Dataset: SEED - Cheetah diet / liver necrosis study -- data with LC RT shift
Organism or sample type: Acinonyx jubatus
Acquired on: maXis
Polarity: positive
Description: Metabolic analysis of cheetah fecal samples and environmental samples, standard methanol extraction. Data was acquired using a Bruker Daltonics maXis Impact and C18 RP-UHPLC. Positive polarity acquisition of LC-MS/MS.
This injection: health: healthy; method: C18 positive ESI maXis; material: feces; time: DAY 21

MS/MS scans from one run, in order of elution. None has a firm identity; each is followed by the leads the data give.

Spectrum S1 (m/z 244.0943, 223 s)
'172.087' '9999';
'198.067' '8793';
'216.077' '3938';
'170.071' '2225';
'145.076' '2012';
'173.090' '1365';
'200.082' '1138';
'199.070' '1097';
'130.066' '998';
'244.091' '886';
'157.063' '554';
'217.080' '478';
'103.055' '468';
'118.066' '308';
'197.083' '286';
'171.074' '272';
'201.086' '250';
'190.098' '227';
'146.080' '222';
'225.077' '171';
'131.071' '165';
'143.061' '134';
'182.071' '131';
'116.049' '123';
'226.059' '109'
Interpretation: Small ions: 172.087 C10H10N3+, 170.071 C10H8N3+, 130.066 C9H8N+.

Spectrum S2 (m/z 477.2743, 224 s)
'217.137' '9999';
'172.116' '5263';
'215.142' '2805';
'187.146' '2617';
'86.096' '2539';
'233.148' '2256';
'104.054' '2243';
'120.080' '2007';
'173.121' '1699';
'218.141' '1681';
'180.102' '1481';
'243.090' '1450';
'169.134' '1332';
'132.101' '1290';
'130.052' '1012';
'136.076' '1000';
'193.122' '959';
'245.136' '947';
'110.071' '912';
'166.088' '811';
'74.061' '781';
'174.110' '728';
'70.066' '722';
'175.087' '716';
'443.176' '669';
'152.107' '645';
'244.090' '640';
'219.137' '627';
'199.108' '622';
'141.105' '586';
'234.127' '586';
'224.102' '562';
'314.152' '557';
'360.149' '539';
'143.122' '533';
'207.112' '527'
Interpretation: [M+H]+ of C21H40N4O6S; a weak lead is CCC(C)C(NC(=O)C(N)CCSC)C(=O)NC(C(=O)NC(CC(C)C)C(=O)O)C(C)O or something close to it. (p = 0.51).
Peaks: 70.066 = C4H8N+; 74.061 = C3H8NO+; 86.096 = C5H12N+; 110.071 = C5H8N3+; 120.080 = C8H10N+; 130.052 = C8H6N2+•; 132.101 = C6H14NO2+; 136.076 = C8H10NO+; 152.107 = C9H14NO+; 169.134 = C9H17N2O+; 172.116 = C9H18NS+; 175.087 = C10H11N2O+; 180.102 = C10H14NO2+; 193.122 = C12H17O2+; 199.108 = C9H15N2O3+; 215.142 = C13H17N3+•; 217.137 = C10H21N2OS+; 219.137 = C14H19O2+; 243.090 = C8H19O6S+; 245.136 = C16H21S+; 360.149 = C16H26NO6S+ (loss of C5H15N3)

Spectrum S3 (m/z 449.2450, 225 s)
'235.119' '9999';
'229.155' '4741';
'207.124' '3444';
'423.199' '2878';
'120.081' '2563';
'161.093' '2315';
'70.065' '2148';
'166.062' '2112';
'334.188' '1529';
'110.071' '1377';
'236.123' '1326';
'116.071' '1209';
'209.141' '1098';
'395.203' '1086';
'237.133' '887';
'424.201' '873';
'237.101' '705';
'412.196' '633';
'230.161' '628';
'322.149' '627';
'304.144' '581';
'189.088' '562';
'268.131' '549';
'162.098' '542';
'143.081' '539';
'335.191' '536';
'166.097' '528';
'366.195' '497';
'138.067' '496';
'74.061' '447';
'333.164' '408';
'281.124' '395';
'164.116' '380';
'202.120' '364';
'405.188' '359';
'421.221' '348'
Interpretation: Probably not a sample metabolite as such: magnesium adduct ion, MgC17H37N4O8+. (p = 0.81)

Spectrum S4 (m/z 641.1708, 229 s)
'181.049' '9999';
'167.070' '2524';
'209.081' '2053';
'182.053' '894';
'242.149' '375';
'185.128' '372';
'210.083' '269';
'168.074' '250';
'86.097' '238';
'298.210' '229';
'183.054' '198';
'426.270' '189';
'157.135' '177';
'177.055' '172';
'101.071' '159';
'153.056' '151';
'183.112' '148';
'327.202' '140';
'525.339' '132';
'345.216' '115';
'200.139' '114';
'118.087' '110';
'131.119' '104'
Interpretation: Ion formula probably C28H33O17+. (p = 0.67).
Peaks: 167.070 = C9H11O3+; 181.049 = C9H9O4+; 209.081 = C11H13O4+

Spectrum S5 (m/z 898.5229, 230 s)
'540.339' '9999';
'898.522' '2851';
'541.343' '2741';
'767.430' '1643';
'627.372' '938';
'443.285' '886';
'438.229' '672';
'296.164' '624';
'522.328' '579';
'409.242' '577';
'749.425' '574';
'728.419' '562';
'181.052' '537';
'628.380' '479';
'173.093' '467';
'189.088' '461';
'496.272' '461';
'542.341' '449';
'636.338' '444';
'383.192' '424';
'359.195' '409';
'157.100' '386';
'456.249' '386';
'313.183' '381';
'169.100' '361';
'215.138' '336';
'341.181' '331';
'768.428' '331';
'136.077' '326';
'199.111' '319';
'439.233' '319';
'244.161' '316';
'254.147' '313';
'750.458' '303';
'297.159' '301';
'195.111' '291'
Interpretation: Ion formula probably C41H72N9O13+. (p = 0.57).
Peaks: 189.088 = C8H9N6+; 296.164 = C19H22NO2+; 359.195 = C16H23N8O2+; 728.419 = C33H58N7O11+ (loss of C8H14N2O2); 898.522 = precursor

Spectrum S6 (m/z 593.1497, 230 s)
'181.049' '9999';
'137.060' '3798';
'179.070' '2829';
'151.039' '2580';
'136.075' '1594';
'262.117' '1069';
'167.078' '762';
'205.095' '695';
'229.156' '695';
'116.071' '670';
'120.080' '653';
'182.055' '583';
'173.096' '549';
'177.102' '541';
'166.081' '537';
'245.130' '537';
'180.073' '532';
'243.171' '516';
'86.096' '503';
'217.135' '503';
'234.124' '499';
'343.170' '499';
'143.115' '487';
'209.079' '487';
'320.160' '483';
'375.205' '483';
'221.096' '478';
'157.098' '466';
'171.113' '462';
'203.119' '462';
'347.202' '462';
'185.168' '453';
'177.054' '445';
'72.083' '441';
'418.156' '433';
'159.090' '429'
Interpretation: Ion formula probably C27H29O15+. This scan alone may not settle the call. (p = 0.82).
Peaks: 137.060 = C8H9O2+; 151.039 = C8H7O3+; 173.096 = C12H13O+; 177.054 = C10H9O3+; 179.070 = C10H11O3+; 181.049 = C9H9O4+; 221.096 = C16H13O+

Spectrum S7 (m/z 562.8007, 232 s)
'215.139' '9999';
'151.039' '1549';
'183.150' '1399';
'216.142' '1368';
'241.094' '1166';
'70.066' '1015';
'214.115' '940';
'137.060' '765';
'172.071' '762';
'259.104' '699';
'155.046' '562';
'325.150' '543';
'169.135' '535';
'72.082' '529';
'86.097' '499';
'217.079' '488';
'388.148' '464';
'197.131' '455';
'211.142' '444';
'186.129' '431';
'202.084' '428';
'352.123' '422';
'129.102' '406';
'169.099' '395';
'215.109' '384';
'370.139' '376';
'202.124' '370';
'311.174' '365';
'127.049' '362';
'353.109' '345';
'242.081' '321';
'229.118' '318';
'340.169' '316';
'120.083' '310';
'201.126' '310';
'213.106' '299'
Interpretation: Small ions: 155.046 C6H7N2O3+, 70.066 C4H8N+.

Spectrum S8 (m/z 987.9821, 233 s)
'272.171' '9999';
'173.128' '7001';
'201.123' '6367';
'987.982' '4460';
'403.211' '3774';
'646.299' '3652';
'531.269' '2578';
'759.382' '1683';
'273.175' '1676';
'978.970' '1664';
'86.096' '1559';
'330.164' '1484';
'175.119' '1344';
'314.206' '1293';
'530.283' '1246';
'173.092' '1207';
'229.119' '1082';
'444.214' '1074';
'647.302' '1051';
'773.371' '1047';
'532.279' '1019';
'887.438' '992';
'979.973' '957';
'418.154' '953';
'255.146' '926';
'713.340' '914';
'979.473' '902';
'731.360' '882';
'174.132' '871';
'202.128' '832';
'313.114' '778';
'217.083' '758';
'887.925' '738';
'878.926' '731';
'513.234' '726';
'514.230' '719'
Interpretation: Small ions: 173.092 C7H13N2O3+, 86.096 C5H12N+.

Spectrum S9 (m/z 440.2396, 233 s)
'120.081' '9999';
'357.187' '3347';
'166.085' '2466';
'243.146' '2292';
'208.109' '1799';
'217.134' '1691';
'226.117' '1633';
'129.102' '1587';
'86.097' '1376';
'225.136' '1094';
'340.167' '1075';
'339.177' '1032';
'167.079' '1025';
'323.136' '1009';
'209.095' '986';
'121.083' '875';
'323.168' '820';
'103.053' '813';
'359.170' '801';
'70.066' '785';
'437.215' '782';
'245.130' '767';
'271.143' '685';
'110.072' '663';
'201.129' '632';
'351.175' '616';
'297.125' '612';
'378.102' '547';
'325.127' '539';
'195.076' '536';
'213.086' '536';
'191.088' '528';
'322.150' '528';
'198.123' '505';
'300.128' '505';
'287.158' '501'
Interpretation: Small ions: 129.102 C6H13N2O+, 120.081 C8H10N+, 110.072 C5H8N3+, 70.066 C4H8N+.

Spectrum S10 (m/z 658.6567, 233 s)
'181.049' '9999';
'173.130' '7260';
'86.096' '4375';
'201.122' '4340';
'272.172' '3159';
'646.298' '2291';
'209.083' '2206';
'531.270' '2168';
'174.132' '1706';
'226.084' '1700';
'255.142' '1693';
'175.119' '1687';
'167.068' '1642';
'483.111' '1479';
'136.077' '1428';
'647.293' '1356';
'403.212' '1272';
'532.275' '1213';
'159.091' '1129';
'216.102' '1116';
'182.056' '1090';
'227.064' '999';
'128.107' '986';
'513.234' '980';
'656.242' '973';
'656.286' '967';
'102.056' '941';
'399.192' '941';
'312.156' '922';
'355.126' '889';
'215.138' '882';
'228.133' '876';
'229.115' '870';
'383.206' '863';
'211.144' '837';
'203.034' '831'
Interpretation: Small ions: 159.091 C10H11N2+, 136.077 C8H10NO+, 102.056 C4H8NO2+, 86.096 C5H12N+.

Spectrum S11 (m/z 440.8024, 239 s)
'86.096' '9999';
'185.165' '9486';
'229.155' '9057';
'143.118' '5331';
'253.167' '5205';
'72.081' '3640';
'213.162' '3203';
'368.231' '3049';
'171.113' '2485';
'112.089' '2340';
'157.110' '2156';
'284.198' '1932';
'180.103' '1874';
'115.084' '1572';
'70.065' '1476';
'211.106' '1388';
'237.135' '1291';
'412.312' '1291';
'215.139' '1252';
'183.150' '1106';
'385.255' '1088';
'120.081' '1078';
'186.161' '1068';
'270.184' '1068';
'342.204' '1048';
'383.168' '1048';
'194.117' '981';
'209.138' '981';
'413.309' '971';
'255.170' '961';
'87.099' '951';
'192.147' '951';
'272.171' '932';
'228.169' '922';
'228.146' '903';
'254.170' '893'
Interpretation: Small ions: 143.118 C7H15N2O+, 120.081 C8H10N+, 86.096 C5H12N+, 72.081 C4H10N+, 70.065 C4H8N+.

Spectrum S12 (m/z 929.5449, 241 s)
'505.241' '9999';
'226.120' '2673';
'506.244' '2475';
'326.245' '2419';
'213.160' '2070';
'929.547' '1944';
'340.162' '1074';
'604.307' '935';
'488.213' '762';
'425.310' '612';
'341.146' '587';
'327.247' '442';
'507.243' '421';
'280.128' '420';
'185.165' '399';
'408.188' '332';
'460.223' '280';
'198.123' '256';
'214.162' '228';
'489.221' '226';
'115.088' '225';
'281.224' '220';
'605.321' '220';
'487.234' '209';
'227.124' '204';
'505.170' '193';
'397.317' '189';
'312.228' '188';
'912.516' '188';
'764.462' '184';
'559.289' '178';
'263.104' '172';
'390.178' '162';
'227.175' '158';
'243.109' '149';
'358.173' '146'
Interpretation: Ion C45H73N10O11+, likely [M+H]+ of C45H72N10O11; structure open. (p = 0.74).
Peaks: 213.160 = C11H21N2O2+; 226.120 = C12H18O4+•; 326.245 = C17H32N3O3+; 929.547 = precursor

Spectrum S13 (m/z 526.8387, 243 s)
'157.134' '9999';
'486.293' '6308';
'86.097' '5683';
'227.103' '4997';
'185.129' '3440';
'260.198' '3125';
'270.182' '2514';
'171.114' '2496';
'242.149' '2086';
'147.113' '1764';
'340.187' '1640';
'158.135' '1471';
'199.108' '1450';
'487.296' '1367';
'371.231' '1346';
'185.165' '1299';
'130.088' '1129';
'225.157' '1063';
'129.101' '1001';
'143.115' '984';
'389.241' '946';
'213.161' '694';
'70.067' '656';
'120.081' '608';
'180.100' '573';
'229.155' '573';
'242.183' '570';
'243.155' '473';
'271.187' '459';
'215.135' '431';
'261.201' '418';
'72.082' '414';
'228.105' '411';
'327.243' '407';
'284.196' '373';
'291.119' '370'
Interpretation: Small ions: 157.134 C8H17N2O+, 147.113 C6H15N2O2+, 120.081 C8H10N+, 86.097 C5H12N+.

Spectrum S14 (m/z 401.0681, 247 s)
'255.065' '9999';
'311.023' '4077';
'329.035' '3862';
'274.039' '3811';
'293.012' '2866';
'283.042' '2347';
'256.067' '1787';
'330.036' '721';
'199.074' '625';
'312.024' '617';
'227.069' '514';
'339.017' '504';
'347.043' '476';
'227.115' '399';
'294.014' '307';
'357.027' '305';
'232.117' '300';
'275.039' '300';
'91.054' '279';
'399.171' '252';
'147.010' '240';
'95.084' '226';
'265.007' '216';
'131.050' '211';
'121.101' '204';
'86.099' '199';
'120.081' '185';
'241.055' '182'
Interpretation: Reads as siloxane background ion. This scan alone may not settle the call. (p = 0.93)

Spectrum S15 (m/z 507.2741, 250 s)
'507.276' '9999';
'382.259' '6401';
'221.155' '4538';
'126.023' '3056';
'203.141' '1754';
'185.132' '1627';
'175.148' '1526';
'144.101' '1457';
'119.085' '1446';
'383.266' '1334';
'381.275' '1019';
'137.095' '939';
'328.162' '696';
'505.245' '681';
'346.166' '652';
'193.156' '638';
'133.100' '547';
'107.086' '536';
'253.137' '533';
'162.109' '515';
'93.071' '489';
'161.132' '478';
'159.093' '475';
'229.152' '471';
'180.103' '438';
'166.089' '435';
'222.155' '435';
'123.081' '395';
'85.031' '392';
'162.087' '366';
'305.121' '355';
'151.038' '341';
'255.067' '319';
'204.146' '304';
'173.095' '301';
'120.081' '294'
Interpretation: Ion formula probably C23H43N2O8S+. (p = 0.51).
Peaks: 93.071 = C7H9+; 107.086 = C8H11+; 119.085 = C9H11+; 120.081 = C8H10N+; 123.081 = C8H11O+; 126.023 = C2H8NO3S+; 159.093 = C10H11N2+; 161.132 = C12H17+; 175.148 = C13H19+; 180.103 = C10H14NO2+; 185.132 = C14H17+; 221.155 = C14H21O2+; 253.137 = C13H21N2OS+; 255.067 = C15H11O4+; 328.162 = C15H24N2O6+•; 381.275 = C21H37N2O4+ (loss of C2H6O4S); 382.259 = C21H36NO5+ (loss of C2H7NO3S); 383.266 = C18H39O8+ (loss of C5H4N2S); 507.276 = precursor

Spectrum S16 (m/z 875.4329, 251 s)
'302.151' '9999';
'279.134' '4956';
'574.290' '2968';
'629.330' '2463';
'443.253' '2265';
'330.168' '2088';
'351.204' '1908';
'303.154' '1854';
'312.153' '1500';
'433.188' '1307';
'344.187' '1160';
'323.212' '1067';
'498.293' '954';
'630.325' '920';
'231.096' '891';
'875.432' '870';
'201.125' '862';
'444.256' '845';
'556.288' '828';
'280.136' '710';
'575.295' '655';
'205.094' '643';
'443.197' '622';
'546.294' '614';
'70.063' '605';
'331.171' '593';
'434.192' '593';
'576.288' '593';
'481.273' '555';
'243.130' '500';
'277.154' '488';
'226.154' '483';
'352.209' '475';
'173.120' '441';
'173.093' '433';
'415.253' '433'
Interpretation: Ion formula probably C41H63N8O11S+. (p = 0.53).
Peaks: 173.093 = C7H13N2O3+; 243.130 = C6H19N4O6+; 875.432 = precursor
